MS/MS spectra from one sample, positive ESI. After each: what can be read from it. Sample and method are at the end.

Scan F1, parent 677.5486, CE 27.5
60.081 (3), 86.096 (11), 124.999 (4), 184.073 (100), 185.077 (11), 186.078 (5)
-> Tentative composition C37H76N2O6P+. What was isolated is the M+2 isotope of that ion. Confidence 0.73.

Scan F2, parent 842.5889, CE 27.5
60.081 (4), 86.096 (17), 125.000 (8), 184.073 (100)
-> A weak lead: PC 38:4;O2, C46H84NO10P, [M+H]+. Confidence 0.68.
Peak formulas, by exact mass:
- 125.000 = C2H6O4P+
- 86.096 = C5H12N+
- 60.081 = C3H10N+

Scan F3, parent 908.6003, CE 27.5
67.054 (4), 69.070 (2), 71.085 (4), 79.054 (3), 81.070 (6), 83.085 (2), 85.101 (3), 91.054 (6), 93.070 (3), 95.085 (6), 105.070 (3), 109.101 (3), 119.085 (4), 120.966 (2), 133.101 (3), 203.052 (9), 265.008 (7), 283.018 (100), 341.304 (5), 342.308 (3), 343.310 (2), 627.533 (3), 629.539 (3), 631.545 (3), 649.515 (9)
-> Small ions: 95.085 C7H11+, 91.054 C7H7+, 81.070 C6H9+.

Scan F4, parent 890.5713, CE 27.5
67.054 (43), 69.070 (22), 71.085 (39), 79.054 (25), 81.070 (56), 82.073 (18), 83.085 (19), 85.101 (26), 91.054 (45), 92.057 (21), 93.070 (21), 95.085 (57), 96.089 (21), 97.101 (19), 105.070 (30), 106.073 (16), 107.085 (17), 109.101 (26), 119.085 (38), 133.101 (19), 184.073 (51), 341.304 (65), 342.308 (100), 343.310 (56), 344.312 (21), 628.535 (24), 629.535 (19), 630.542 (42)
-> Small ions: 133.101 C10H13+, 119.085 C9H11+, 109.101 C8H13+, 107.085 C8H11+, 105.070 C8H9+, 97.101 C7H13+, 95.085 C7H11+, 93.070 C7H9+, 91.054 C7H7+, 85.101 C6H13+, 83.085 C6H11+, 81.070 C6H9+, 79.054 C6H7+, 71.085 C5H11+, 69.070 C5H9+, 67.054 C5H7+. Often a marker: 91.054 (benzyl or tropylium); isomers are possible.

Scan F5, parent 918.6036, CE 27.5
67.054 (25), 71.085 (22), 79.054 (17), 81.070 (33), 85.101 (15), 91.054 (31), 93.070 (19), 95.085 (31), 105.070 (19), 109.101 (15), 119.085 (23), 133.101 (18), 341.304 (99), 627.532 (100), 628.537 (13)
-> A weak lead: PI 39:4, C48H85O13P, [M+NH4]+. Confidence 0.68.
Peak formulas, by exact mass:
- 627.532 = C41H71O4+
- 341.304 = C21H41O3+
- 133.101 = C10H13+
- 119.085 = C9H11+
- 109.101 = C8H13+
- 105.070 = C8H9+
- 95.085 = C7H11+
- 93.070 = C7H9+
- 91.054 = C7H7+
- 85.101 = C6H13+
- 81.070 = C6H9+
- 79.054 = C6H7+
- 71.085 = C5H11+
- 67.054 = C5H7+

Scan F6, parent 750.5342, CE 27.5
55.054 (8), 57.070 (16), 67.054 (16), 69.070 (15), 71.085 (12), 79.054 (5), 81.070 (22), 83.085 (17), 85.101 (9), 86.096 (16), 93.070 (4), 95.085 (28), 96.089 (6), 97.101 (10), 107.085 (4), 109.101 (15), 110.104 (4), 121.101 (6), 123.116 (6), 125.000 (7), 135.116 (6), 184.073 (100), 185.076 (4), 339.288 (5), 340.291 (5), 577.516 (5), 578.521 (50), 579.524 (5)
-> Small ions: 135.116 C10H15+, 123.116 C9H15+, 121.101 C9H13+, 109.101 C8H13+, 97.101 C7H13+, 95.085 C7H11+, 86.096 C5H12N+, 85.101 C6H13+, 83.085 C6H11+, 81.070 C6H9+, 71.085 C5H11+, 69.070 C5H9+, 67.054 C5H7+, 57.070 C4H9+, 55.054 C4H7+.

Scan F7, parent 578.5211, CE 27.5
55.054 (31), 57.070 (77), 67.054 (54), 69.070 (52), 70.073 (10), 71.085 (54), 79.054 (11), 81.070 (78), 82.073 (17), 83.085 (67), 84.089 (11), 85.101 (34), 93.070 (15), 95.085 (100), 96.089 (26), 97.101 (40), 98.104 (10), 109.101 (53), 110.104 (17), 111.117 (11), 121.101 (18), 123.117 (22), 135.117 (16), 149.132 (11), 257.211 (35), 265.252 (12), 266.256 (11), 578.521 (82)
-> Small ions: 149.132 C11H17+, 135.117 C10H15+, 123.117 C9H15+, 121.101 C9H13+, 111.117 C8H15+, 109.101 C8H13+, 97.101 C7H13+, 95.085 C7H11+, 93.070 C7H9+, 85.101 C6H13+, 83.085 C6H11+, 81.070 C6H9+, 79.054 C6H7+, 71.085 C5H11+, 69.070 C5H9+, 67.054 C5H7+, 57.070 C4H9+, 55.054 C4H7+.

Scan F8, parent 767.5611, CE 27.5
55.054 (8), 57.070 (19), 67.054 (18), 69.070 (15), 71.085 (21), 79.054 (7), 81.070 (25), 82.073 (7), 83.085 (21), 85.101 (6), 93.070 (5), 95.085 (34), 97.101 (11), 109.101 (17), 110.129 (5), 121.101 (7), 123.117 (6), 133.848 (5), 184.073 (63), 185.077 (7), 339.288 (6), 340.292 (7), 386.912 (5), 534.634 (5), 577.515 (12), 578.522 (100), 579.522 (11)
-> Composition C40H81NO10P+; not identified further. What was isolated is the M+1 isotope of that ion. Confidence 0.95.

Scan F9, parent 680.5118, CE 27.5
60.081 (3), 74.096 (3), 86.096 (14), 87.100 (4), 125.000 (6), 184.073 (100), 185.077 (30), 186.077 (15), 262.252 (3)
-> [M+H]+ of PC 28:0, C36H72NO8P. What was isolated is the M+2 isotope of that ion. Confidence 0.91.

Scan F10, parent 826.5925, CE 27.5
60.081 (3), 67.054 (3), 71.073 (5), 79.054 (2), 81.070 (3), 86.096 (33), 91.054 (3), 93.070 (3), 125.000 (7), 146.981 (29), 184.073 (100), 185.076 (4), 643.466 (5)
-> C46H85NO9P+; most likely C46H84NO9P as [M+H]+. No structure assigned. Confidence 0.84.
Peak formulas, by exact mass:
- 125.000 = C2H6O4P+
- 86.096 = C5H12N+

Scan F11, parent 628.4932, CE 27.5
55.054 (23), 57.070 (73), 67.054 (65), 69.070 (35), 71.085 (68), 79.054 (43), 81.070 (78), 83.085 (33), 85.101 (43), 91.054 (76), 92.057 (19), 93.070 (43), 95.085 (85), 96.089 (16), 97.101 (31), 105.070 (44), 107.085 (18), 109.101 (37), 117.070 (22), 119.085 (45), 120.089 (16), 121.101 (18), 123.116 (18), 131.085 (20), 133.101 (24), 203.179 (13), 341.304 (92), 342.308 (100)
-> Small ions: 133.101 C10H13+, 131.085 C10H11+, 123.116 C9H15+, 121.101 C9H13+, 119.085 C9H11+, 117.070 C9H9+, 109.101 C8H13+, 107.085 C8H11+, 105.070 C8H9+, 97.101 C7H13+, 95.085 C7H11+, 93.070 C7H9+, 91.054 C7H7+, 85.101 C6H13+, 83.085 C6H11+, 81.070 C6H9+, 79.054 C6H7+, 71.085 C5H11+, 69.070 C5H9+, 67.054 C5H7+, 57.070 C4H9+, 55.054 C4H7+. Often a marker: 91.054 (benzyl or tropylium); isomers are possible.

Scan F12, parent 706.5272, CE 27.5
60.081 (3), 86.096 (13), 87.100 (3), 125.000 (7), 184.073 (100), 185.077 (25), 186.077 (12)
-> A weak lead: PC 30:1, C38H74NO8P, [M+H]+. What was isolated is the M+2 isotope of that ion. Confidence 0.58.

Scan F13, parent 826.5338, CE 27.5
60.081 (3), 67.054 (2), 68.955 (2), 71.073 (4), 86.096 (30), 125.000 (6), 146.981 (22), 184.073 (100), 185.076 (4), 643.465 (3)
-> Tentative composition C46H78NNaO8P+. This spectrum alone may not be enough to confirm it. Confidence 0.60.
Peak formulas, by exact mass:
- 146.981 = C2H5NaO4P+
- 86.096 = C5H12N+

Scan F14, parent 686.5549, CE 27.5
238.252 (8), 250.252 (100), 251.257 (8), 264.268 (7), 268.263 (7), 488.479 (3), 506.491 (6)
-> A weak lead: HexCer 33:1;O2, C39H75NO8, [M+H]+. Confidence 0.55.
Peak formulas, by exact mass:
- 506.491 = C33H64NO2+ loss of C6H12O6
- 268.263 = C17H34NO+
- 264.268 = C18H34N+
- 250.252 = C17H32N+
- 238.252 = C16H32N+

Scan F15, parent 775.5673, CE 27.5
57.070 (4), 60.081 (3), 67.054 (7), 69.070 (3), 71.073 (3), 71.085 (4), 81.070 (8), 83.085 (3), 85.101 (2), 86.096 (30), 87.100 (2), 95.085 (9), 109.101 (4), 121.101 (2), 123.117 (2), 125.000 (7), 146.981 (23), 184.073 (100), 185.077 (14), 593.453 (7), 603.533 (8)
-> Small ions: 95.085 C7H11+, 86.096 C5H12N+, 81.070 C6H9+, 67.054 C5H7+.

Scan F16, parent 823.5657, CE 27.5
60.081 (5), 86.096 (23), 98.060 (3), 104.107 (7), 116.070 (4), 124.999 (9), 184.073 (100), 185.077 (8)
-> Small ions: 104.107 C5H14NO+, 86.096 C5H12N+.

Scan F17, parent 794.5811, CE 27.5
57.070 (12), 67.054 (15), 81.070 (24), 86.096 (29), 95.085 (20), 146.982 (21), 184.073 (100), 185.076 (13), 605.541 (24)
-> Small ions: 95.085 C7H11+, 86.096 C5H12N+, 81.070 C6H9+, 67.054 C5H7+, 57.070 C4H9+.

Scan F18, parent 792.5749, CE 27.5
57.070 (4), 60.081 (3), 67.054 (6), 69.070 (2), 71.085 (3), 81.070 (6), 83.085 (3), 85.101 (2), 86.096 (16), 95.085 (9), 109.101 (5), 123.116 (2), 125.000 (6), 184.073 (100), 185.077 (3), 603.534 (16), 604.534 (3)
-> Small ions: 95.085 C7H11+, 86.096 C5H12N+, 81.070 C6H9+, 67.054 C5H7+.

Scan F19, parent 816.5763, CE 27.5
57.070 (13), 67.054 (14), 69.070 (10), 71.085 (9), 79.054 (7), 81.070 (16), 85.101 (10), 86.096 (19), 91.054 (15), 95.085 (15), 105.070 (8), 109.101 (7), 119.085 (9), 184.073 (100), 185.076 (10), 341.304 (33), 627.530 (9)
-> Small ions: 119.085 C9H11+, 109.101 C8H13+, 105.070 C8H9+, 95.085 C7H11+, 91.054 C7H7+, 86.096 C5H12N+, 85.101 C6H13+, 81.070 C6H9+, 79.054 C6H7+, 71.085 C5H11+, 69.070 C5H9+, 67.054 C5H7+, 57.070 C4H9+. Often a marker: 91.054 (benzyl or tropylium); isomers are possible.
